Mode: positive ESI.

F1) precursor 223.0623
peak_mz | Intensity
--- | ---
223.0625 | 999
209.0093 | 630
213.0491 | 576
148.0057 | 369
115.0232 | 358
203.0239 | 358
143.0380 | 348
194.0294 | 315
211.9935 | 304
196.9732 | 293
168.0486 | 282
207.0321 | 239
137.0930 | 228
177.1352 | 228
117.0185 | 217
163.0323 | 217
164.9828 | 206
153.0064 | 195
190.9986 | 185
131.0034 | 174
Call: Reads as siloxane background ion. A better scan would help confirm this. Elutes at 254 s.

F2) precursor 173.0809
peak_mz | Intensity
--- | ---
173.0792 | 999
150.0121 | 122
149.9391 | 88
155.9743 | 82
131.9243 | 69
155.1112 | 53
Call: Ion formula probably C8H13O4+. Elutes at 293 s.

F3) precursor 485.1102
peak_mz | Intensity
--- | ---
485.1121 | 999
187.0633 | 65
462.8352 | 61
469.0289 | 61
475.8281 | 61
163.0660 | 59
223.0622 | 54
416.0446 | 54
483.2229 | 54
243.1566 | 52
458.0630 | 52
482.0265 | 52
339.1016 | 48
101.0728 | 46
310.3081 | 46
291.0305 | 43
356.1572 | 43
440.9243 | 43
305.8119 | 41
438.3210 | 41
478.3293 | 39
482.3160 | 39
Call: Ion formula probably C23H21F3N2NaO3S+. Another ion of the same compound would help confirm this. Elutes at 411 s.

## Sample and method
Sample: blank or medium control
